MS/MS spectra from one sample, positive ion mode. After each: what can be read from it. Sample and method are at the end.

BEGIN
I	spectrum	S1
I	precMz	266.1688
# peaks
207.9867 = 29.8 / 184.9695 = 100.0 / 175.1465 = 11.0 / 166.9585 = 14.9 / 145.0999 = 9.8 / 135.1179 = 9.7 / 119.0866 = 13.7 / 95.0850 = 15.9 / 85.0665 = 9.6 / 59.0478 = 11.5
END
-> Composition C13H25NNaO3+; not identified further. This ion alone may not settle the call. Much of the strong signal is not assigned to this ion. Elutes at 428 s.

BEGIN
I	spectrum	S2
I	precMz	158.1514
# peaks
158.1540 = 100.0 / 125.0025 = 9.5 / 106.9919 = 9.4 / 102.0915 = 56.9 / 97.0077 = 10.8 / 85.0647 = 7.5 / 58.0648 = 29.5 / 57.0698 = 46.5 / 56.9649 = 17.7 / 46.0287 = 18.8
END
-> Tentative composition C9H20NO+. A better scan would help confirm this. Elutes at 457 s.
Annotated peaks: 158.1540 C9H20NO+ precursor | 102.0915 C5H12NO+ (C4H8 lost) | 85.0647 C5H9O+ (C4H11N lost) | 58.0648 C3H8N+ | 57.0698 C4H9+ | 46.0287 CH4NO+

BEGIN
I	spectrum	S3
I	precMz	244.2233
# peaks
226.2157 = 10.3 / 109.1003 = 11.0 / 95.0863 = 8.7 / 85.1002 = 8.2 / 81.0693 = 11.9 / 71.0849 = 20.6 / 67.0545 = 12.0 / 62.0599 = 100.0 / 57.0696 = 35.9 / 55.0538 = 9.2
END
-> [M+H]+ of C14H29NO2; probably N-lauroylethanolamine, CCCCCCCCCCCC(=O)NCCO or a near isomer. Class: Organonitrogen compounds. Elutes at 505 s.
Annotated peaks: 226.2157 C14H28NO+ (H2O lost) | 109.1003 C8H13+ | 95.0863 C7H11+ | 85.1002 C6H13+ | 81.0693 C6H9+ | 71.0849 C5H11+ | 67.0545 C5H7+ | 62.0599 C2H8NO+ | 57.0696 C4H9+ | 55.0538 C4H7+
Possible structures for C14H29NO2 [M+H]+ (probability): N-lauroylethanolamine, CCCCCCCCCCCC(=O)NCCO (47%) | not listed (53%)

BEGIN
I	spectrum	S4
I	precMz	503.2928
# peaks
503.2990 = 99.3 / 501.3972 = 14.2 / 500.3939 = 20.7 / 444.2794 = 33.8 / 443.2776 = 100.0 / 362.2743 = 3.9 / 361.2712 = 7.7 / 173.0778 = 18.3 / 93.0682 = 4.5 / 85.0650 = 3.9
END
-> Tentative composition C24H43N2O9+. The call may need more than this one scan. Elutes at 522 s.

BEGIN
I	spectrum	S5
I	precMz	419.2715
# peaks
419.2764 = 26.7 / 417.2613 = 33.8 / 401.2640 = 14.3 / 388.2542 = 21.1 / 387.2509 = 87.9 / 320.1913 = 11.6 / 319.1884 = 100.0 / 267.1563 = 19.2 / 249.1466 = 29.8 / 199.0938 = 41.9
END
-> Tentative composition C23H40NaO5+. This ion alone may not settle the call. Elutes at 524 s.
Annotated peaks: 419.2764 C23H40NaO5+ precursor | 387.2509 C22H36NaO4+ (CH4O lost) | 319.1884 C17H28NaO4+ | 267.1563 C13H24NaO4+ | 249.1466 C13H22NaO3+ | 199.0938 C8H16NaO4+

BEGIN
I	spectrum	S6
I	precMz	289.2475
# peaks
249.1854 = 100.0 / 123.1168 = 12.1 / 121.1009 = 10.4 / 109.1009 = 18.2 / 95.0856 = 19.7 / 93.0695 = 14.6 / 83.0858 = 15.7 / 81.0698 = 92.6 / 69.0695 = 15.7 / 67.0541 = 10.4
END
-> Tentative composition C20H33O+. Elutes at 527 s.
Annotated peaks: 123.1168 C9H15+ | 121.1009 C9H13+ | 109.1009 C8H13+ | 95.0856 C7H11+ | 93.0695 C7H9+ | 83.0858 C6H11+ | 81.0698 C6H9+ | 69.0695 C5H9+ | 67.0541 C5H7+

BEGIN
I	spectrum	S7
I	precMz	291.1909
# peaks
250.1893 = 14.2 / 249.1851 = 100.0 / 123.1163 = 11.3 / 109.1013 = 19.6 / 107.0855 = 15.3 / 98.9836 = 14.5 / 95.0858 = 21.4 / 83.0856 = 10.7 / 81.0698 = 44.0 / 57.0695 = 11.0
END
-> Tentative composition C18H27O3+. A better scan would help confirm this. Elutes at 530 s.
Annotated peaks: 249.1851 C16H25O2+ (C2H2O lost) | 123.1163 C9H15+ | 109.1013 C8H13+ | 107.0855 C8H11+ | 95.0858 C7H11+ | 83.0856 C6H11+ | 81.0698 C6H9+ | 57.0695 C4H9+
Possible structures for C18H26O3 [M+H]+ (probability): Octinoxate, CCCCC(CC)COC(=O)C=Cc1ccc(OC)cc1 (19%) | not listed (81%)

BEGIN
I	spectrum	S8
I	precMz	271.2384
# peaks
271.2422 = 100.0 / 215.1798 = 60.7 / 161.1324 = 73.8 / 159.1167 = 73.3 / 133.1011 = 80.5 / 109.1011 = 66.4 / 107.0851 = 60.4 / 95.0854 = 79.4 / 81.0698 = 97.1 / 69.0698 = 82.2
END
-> Tentative composition C20H31+. Elutes at 588 s.
Annotated peaks: 271.2422 C20H31+ precursor | 215.1798 C16H23+ (C4H8 lost) | 161.1324 C12H17+ | 159.1167 C12H15+ | 133.1011 C10H13+ | 109.1011 C8H13+ | 107.0851 C8H11+ | 95.0854 C7H11+ | 81.0698 C6H9+ | 69.0698 C5H9+

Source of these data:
Organism or sample type: Taonia atomaria
Mass spectrometer: LCMS q-TOF
Material: thallus surface
Extract: methanol surface dip (5 s)
Title: Taonia atomaria intrathallE project LCMS pos
Accession: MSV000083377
